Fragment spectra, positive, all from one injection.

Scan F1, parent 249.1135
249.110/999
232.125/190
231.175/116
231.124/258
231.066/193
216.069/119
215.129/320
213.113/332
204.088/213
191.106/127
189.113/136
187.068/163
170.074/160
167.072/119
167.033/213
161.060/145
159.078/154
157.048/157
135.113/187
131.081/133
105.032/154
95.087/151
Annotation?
No annotation. tR 2.7 min.

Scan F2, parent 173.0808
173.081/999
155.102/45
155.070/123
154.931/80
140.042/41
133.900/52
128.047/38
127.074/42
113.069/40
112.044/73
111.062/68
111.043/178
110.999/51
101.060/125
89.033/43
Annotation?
The ion is C8H13O4+. May be an in-source fragment. tR 2.9 min.

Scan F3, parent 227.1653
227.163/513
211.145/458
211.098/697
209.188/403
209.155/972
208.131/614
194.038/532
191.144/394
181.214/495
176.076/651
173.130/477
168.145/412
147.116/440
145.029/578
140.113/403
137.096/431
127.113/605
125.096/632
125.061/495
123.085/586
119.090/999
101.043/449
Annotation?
The ion is C13H23O3+. A better scan would help confirm this. Some main peaks are unassigned, so the spectrum may be mixed. tR 2.7 min.

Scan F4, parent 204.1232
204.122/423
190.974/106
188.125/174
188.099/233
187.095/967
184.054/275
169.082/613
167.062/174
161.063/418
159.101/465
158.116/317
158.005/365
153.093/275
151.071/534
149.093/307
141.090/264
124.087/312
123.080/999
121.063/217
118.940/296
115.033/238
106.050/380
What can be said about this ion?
The ion is C9H18NO4+. tR 2.5 min.

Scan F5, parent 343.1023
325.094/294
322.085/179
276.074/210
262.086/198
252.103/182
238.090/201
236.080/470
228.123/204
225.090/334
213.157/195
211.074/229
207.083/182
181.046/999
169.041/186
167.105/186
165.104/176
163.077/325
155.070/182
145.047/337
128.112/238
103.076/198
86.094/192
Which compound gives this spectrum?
Ion formula probably C15H19O9+. A better scan would help confirm this. Some main peaks are unassigned, so the spectrum may be mixed. tR 2.8 min.

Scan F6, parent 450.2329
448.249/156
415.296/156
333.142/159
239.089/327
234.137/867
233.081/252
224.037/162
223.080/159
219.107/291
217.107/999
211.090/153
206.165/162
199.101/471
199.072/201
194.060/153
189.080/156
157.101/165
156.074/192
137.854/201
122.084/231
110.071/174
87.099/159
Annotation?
Low-mass fragments fit 157.101 C12H13+, 110.071 C5H8N3+. Commonly read as 110.071 (histidine immonium), though other structures fit. tR 2.6 min.

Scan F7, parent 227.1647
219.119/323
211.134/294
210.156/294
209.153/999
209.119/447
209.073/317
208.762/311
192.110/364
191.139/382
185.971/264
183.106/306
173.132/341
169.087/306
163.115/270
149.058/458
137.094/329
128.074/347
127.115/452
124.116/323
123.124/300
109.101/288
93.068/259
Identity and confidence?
The ion is C13H23O3+. Some main peaks are unassigned, so the spectrum may be mixed. tR 2.7 min.

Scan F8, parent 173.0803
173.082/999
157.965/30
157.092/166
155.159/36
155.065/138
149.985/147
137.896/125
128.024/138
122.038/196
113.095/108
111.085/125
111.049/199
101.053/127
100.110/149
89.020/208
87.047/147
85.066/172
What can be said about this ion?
Ion formula probably C8H13O4+. A better scan would help confirm this. Some main peaks are unassigned, so the spectrum may be mixed. tR 2.7 min.

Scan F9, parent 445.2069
428.991/36
427.674/34
283.156/49
267.147/41
266.147/218
265.201/42 <C13H29O5+>
265.144/999 <C15H21O4+>
255.019/38
247.134/141
230.134/35
229.119/49
217.118/54
212.067/34
211.112/52 <C15H15O+>
193.086/107 <C11H13O3+>
187.111/80 <C13H15O+>
175.076/45 <C11H11O2+>
173.134/36
167.104/53
155.111/60
123.082/34
111.044/41 <C6H7O2+>
What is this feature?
Tentatively dihydrophaseic acid 4-O-glucoside, CC(C=CC1(O)C2(C)COC1(C)CC(OC1OC(CO)C(O)C(O)C1O)C2)=CC(=O)O or a related isomer (C21H32O10, [M+H]+). A better scan would help confirm this. tR 2.6 min.
Candidates for C21H32O10 [M+H]+, with the chance of each: dihydrophaseic acid 4-O-glucoside, CC(C=CC1(O)C2(C)COC1(C)CC(OC1OC(CO)C(O)C(O)C1O)C2)=CC(=O)O 59%; other 41%

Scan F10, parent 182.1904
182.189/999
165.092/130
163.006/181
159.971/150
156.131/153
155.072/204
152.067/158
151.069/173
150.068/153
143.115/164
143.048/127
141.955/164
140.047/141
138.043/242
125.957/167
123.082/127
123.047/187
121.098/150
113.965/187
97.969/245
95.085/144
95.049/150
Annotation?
Ion formula probably C12H24N+. Some main peaks are unassigned, so the spectrum may be mixed. tR 2.7 min.

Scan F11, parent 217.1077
217.108/999 <C10H17O5+ (precursor)>
200.101/13
199.096/41 <C10H15O4+ loss of H2O>
189.092/9
174.085/40
173.081/419 <C8H13O4+ loss of C2H4O>
172.922/8
156.072/13
155.070/203 <C8H11O3+ loss of C2H6O2>
147.065/9
130.058/8
129.055/37 <C6H9O3+ loss of C4H8O2>
127.075/15
113.057/9
112.048/9
111.044/149 <C6H7O2+>
105.030/8
101.060/37 <C5H9O2+>
89.962/9
89.059/39 <C4H9O2+>
89.026/9
83.048/12
What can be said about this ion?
Tentatively Lactone G (AA-DEG), O=C1CCCCC(=O)OCCOCCO1 or a related isomer (C10H16O5, [M+H]+). tR 2.9 min.
Candidates for C10H16O5 [M+H]+, with the chance of each: Lactone G (AA-DEG), O=C1CCCCC(=O)OCCOCCO1 46%; other 54%

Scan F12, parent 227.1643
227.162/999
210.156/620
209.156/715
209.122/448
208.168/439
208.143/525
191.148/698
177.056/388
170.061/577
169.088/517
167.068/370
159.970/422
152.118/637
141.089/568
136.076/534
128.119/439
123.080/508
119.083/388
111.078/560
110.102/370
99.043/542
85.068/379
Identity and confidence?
Low-mass fragments fit 152.118 C8H14N3+. tR 2.8 min.

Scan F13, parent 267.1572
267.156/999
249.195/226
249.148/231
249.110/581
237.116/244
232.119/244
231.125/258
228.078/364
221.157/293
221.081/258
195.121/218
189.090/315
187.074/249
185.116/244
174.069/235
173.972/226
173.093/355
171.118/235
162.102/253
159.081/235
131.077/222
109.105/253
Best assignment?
Losses from the precursor: H2O + NH3 to 232.119. tR 2.5 min.

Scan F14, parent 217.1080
217.108/999 <C10H17O5+ (precursor)>
201.110/11
200.100/13
199.097/46 <C10H15O4+ loss of H2O>
183.101/12
174.082/75
173.081/581 <C8H13O4+ loss of C2H4O>
172.839/11
171.084/11
157.077/10
156.073/30
155.070/274 <C8H11O3+ loss of C2H6O2>
130.064/9
129.054/60 <C6H9O3+ loss of C4H8O2>
127.075/17
112.046/15
112.025/11
111.043/180 <C6H7O2+>
107.073/10
101.059/77 <C5H9O2+>
89.059/30 <C4H9O2+>
83.049/28 <C5H7O+>
What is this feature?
Tentatively Lactone G (AA-DEG), O=C1CCCCC(=O)OCCOCCO1 (C10H16O5, [M+H]+). A better scan would help confirm this. tR 2.8 min.
Candidates for C10H16O5 [M+H]+, with the chance of each: Lactone G (AA-DEG), O=C1CCCCC(=O)OCCOCCO1 55%; other 45%

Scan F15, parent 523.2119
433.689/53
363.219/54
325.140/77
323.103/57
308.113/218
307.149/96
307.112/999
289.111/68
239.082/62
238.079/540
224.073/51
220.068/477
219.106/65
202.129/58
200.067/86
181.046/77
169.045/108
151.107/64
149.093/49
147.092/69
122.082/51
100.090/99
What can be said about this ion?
Low-mass fragments fit 151.107 C5H15N2O3+, 147.092 C9H11N2+. tR 2.8 min.

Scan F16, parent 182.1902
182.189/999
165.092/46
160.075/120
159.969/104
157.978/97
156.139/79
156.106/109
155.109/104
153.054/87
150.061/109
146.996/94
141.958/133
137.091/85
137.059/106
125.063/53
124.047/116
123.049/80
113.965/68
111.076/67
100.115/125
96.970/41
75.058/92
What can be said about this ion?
Ion formula probably C12H24N+. A better scan would help confirm this. tR 2.9 min.

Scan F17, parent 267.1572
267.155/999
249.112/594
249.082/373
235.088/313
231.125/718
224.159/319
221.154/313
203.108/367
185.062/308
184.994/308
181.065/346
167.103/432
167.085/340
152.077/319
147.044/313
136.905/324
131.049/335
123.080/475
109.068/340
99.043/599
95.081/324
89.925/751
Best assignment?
Low-mass fragments fit 123.080 C8H11O+. tR 2.6 min.

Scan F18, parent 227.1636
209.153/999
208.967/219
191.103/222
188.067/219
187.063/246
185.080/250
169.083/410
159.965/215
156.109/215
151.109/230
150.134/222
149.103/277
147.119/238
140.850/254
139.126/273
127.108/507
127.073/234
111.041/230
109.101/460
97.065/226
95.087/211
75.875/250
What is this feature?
The ion is C13H23O3+. A better scan would help confirm this. Some main peaks are unassigned, so the spectrum may be mixed. tR 2.8 min.

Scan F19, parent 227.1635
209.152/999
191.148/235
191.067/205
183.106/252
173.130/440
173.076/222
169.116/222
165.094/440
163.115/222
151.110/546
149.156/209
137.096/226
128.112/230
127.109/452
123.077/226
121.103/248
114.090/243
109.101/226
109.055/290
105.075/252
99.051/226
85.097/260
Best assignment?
Ion formula probably C13H23O3+. A better scan would help confirm this. Some main peaks are unassigned, so the spectrum may be mixed. tR 2.9 min.

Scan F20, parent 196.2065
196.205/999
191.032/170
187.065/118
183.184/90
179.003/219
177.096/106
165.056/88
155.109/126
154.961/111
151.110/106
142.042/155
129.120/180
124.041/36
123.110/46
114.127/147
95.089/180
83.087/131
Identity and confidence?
Ion formula probably C13H26N+. tR 2.8 min.

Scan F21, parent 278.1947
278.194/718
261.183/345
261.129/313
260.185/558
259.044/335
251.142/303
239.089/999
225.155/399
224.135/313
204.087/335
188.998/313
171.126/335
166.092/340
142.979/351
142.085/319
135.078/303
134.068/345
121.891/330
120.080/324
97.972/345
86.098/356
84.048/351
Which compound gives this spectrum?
Losses from the precursor: H2O to 260.185. tR 2.6 min.

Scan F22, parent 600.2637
551.250/82
480.101/72
411.160/83
301.103/72
268.127/105
267.196/75 <C16H27O3+>
267.122/455 <C14H19O5+>
265.105/100
251.128/153 <C14H19O4+>
251.075/71 <C9H15O8+>
250.114/106
249.112/999 <C14H17O4+>
244.168/74
239.091/72 <C12H15O5+>
235.090/72
233.113/70
205.083/108
181.083/71
171.079/72
161.096/86 <C11H13O+>
155.129/97
154.978/77
What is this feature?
Likely Lyoniresinol 9'-glucoside, COc1cc(C2c3c(cc(OC)c(O)c3OC)CC(CO)C2COC2OC(CO)C(O)C(O)C2O)cc(OC)c1O or a close isomer (C28H38O13, [M+NH4]+). tR 2.7 min.
Candidates for C28H38O13 [M+NH4]+, with the chance of each: Lyoniresinol 9'-glucoside, COc1cc(C2c3c(cc(OC)c(O)c3OC)CC(CO)C2COC2OC(CO)C(O)C(O)C2O)cc(OC)c1O 24%; Lyoniresinol 9-glucoside, COc1cc(C2c3c(cc(OC)c(O)c3OC)CC(COC3OC(CO)C(O)C(O)C3O)C2CO)cc(OC)c1O 9%; COc1cc(C2c3c(cc(OC)c(OC)c3O)CC(COC3OC(CO)C(O)C(O)C3O)C2CO)cc(O)c1OC 4%; other 63%

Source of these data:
Source: Homo sapiens
Mass spectrometer: maXis
Study design: Skin swabs from a single volunteer were collected at psoriasis lesions and at nearby healthy skin to compare skin metabolites. The design is a pilot observational comparison of lesional versus healthy skin, with blanks and empty swabs.
Material: skin swab
Extract: ethanol-water (1:1)
Method: C18 reverse phase, ESI positive, maXis
Clinical group: psoriasis
Project: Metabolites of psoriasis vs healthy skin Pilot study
